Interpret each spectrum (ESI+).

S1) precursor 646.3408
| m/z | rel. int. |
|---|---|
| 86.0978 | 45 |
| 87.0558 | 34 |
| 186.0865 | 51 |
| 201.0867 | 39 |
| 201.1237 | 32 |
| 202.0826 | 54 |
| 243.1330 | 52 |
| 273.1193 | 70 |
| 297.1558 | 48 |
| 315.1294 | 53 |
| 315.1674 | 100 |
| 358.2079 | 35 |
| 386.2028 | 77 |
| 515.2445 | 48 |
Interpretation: Fragments with one fitting formula: 87.0558 C3H7N2O+. Eluted at 3.7 min.

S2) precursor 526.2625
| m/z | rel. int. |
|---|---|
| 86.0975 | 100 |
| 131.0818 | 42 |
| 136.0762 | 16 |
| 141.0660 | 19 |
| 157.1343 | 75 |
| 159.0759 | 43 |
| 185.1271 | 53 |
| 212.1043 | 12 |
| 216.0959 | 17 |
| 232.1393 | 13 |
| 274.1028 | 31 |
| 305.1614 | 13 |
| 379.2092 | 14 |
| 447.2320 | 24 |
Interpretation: Fragments with one fitting formula: 157.1343 C8H17N2O+, 141.0660 C6H9N2O2+, 136.0762 C8H10NO+, 131.0818 C5H11N2O2+. Possible markers: 136.0762 (tyrosine immonium). Eluted at 3.5 min.

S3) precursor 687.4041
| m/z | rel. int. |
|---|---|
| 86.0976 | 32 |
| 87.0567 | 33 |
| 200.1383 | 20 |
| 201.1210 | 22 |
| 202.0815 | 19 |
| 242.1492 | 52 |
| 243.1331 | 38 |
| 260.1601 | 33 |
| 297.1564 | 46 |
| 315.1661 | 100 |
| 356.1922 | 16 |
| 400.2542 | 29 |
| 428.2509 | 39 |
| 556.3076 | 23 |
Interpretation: Not annotated. Eluted at 4.1 min.

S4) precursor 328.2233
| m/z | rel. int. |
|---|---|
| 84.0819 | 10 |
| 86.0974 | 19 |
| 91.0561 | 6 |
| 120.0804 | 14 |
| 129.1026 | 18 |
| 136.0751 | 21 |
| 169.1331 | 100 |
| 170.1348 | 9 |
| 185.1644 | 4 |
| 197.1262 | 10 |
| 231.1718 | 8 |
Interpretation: Best ion formula, uncertain: C16H30N3O4+. This ion alone may not settle the call. Eluted at 3.8 min.
Peaks: 84.0819 C5H10N+; 86.0974 C5H12N+; 120.0804 C8H10N+; 129.1026 C6H13N2O+; 136.0751 C8H10NO+; 169.1331 C9H17N2O+; 185.1644 C10H21N2O+; 231.1718 C11H23N2O3+

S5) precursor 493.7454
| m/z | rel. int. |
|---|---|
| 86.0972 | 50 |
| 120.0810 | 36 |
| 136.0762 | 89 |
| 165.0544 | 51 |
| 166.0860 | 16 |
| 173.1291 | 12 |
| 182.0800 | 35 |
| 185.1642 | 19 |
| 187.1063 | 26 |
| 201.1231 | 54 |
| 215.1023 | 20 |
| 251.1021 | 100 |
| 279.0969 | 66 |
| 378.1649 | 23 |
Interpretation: Fragments with one fitting formula: 173.1291 C8H17N2O2+, 136.0762 C8H10NO+, 120.0810 C8H10N+, 86.0972 C5H12N+. Possible markers: 136.0762 (tyrosine immonium), 120.0810 (phenylalanine immonium). Eluted at 4.3 min.

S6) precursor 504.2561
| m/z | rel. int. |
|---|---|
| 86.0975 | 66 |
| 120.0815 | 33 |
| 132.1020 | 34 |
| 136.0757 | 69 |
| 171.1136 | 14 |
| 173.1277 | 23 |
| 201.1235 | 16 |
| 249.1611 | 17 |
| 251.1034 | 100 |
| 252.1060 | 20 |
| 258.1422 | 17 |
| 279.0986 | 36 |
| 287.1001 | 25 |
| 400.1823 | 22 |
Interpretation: Fragments with one fitting formula: 171.1136 C8H15N2O2+, 136.0757 C8H10NO+, 132.1020 C6H14NO2+, 120.0815 C8H10N+. Possible markers: 136.0757 (tyrosine immonium), 120.0815 (phenylalanine immonium). Eluted at 4.3 min.

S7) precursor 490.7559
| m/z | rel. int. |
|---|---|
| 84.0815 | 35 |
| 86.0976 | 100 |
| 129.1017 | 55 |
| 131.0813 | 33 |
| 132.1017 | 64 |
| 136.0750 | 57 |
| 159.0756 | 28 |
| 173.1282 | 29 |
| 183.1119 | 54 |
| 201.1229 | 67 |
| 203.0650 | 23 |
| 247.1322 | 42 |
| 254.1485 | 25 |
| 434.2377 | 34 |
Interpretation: Fragments with one fitting formula: 131.0813 C5H11N2O2+, 84.0815 C5H10N+. Possible markers: 84.0815 (lysine or pipecolate immonium). Eluted at 3.8 min.

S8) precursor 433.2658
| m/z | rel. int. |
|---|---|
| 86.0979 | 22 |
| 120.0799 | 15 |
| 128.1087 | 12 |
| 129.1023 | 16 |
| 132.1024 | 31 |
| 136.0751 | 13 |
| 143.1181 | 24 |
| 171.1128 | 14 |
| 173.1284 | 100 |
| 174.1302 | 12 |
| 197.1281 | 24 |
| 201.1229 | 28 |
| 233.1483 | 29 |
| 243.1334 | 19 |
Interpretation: Best ion formula, uncertain: C19H37N4O7+. Eluted at 3.8 min.
Peaks: 129.1023 C6H13N2O+; 132.1024 C6H14NO2+; 143.1181 C7H15N2O+; 171.1128 C8H15N2O2+; 173.1284 C8H17N2O2+; 197.1281 C10H17N2O2+; 201.1229 C9H17N2O3+

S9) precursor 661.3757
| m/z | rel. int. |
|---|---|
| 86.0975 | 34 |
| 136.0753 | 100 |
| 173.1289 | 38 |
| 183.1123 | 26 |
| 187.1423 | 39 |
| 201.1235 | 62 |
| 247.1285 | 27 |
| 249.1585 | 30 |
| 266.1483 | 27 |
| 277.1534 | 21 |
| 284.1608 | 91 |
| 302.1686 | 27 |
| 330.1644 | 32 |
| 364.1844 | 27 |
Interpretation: Best ion formula, uncertain: C29H53N6O11+. Eluted at 4.2 min.
Peaks: 86.0975 C5H12N+; 136.0753 C8H10NO+; 173.1289 C8H17N2O2+; 201.1235 C9H17N2O3+; 284.1608 C13H22N3O4+; 302.1686 C8H24N5O7+; 364.1844 C13H26N5O7+
Chance of each structure for C29H52N6O11 [M+H]+: 0.10 CCC(C)C(NC(=O)C(CC(=O)O)NC(=O)C(NC(=O)C(NC(=O)C(NC(=O)C(N)C(C)O)C(C)C)C(C)O)C(C)CC)C(=O)O (in silico); 0.04 CCC(C)C(NC(=O)C(NC(=O)C(CO)NC(=O)C(CO)NC(=O)C(CCC(=O)O)NC(=O)C(N)CC(C)C)C(C)CC)C(=O)O; 0.03 CC(C)CC(N)C(=O)NC(CO)C(=O)NC(C(=O)NC(CC(C)C)C(=O)NC(CC(=O)O)C(=O)NC(CC(C)C)C(=O)O)C(C)O (in silico); 0.83 something else

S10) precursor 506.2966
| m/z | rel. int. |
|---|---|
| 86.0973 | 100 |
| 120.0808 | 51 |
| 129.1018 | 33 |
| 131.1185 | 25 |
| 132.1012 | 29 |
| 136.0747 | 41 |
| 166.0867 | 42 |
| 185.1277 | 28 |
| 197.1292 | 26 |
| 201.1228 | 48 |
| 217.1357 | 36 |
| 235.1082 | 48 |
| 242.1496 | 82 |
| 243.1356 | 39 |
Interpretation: Best ion formula, uncertain: C25H40N5O6+. Eluted at 4.2 min.
Peaks: 86.0973 C5H12N+; 120.0808 C8H10N+; 129.1018 C6H13N2O+; 131.1185 C6H15N2O+; 136.0747 C6H8N4+•; 166.0867 C9H12NO2+; 197.1292 C10H17N2O2+; 235.1082 C12H15N2O3+; 242.1496 C11H20N3O3+

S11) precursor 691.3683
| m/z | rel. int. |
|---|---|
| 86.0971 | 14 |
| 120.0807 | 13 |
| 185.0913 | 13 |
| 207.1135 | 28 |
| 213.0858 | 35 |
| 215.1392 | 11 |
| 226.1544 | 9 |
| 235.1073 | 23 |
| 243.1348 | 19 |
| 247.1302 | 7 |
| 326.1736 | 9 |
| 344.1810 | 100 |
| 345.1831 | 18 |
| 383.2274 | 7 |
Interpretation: Fragments with one fitting formula: 120.0807 C8H10N+, 86.0971 C5H12N+. Eluted at 4.5 min.

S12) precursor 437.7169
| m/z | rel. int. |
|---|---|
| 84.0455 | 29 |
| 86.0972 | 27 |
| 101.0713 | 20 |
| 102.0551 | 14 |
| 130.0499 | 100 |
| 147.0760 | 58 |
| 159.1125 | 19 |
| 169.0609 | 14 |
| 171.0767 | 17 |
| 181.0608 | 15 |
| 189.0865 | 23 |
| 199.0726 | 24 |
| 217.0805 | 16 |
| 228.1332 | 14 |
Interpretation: Fragments with one fitting formula: 171.0767 C7H11N2O3+, 169.0609 C7H9N2O3+, 130.0499 C5H8NO3+, 102.0551 C4H8NO2+, 101.0713 C4H9N2O+, 86.0972 C5H12N+. Possible markers: 86.0972 (leucine or isoleucine immonium). Eluted at 3.3 min.

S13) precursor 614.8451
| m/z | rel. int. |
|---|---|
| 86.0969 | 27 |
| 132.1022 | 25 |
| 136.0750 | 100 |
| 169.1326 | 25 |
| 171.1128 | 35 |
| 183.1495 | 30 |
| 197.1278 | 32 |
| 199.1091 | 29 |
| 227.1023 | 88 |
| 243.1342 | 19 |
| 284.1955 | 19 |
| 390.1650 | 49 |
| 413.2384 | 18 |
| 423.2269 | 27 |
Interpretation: Fragments with one fitting formula: 132.1022 C6H14NO2+, 86.0969 C5H12N+. Possible markers: 86.0969 (leucine or isoleucine immonium). Eluted at 4.5 min.

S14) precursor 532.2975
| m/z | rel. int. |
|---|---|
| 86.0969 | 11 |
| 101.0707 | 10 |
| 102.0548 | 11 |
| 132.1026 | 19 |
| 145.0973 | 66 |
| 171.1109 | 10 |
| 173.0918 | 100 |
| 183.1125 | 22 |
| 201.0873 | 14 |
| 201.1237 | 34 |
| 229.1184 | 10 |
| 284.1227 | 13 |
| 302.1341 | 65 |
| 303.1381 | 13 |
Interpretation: Best ion formula, uncertain: C23H42N5O9+. Eluted at 3.8 min.
Peaks: 86.0969 C5H12N+; 101.0707 C4H9N2O+; 102.0548 C4H8NO2+; 132.1026 C6H14NO2+; 145.0973 C6H13N2O2+; 173.0918 C7H13N2O3+; 183.1125 C9H15N2O2+; 201.0873 C8H13N2O4+; 201.1237 C9H17N2O3+; 229.1184 C10H17N2O4+

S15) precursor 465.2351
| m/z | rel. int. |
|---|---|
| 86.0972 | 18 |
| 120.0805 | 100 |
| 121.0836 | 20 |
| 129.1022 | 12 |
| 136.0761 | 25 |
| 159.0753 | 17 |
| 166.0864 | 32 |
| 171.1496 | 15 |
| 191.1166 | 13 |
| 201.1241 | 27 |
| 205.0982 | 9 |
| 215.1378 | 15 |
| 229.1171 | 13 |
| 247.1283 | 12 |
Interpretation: Likely formula C22H32N4O7 ([M+H]+, ion C22H33N4O7+). This scan alone may not settle the call. Eluted at 4.0 min.
Peaks: 86.0972 C5H12N+; 120.0805 C8H10N+; 129.1022 C6H13N2O+; 136.0761 C8H10NO+; 166.0864 C9H12NO2+; 171.1496 C9H19N2O+; 201.1241 C9H17N2O3+; 205.0982 C11H13N2O2+
Chance of each structure for C22H32N4O7 [M+H]+: 0.11 CC(C)CC(NC(=O)C(C)N)C(=O)NC(CC(=O)O)C(=O)NC(Cc1ccccc1)C(=O)O (in silico); 0.03 CCC(C)C(NC(=O)C(C)N)C(=O)NC(CC(=O)O)C(=O)NC(Cc1ccccc1)C(=O)O (in silico); 0.86 something else

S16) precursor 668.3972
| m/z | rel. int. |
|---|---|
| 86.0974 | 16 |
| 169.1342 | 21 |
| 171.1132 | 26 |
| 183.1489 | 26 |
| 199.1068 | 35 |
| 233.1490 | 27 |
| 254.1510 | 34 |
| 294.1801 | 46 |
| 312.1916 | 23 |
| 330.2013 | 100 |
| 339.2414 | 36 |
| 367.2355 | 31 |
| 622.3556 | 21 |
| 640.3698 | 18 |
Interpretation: Losses from the precursor: C2H6O to 622.3556. Fragments with one fitting formula: 171.1132 C8H15N2O2+, 169.1342 C9H17N2O+. Eluted at 4.6 min.

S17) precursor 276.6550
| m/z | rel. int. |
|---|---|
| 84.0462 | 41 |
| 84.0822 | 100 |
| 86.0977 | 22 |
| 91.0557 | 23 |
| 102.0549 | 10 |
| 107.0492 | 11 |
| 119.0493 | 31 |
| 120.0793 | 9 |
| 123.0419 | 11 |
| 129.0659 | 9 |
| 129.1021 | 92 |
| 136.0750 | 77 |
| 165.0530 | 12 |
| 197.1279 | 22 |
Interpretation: Unknown. Eluted at 3.5 min.

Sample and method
Organism: Kyphosus vaigiensis
Mass spectrometer: maXis
Preparation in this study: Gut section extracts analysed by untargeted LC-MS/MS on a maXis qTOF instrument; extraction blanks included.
Setting: farmed
Treatment: mixed Sargassum and Gracilaria diet
Material: stomach
Study: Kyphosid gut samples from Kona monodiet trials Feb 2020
Tags: fish, seaweed, digestion, metabolomics
MassIVE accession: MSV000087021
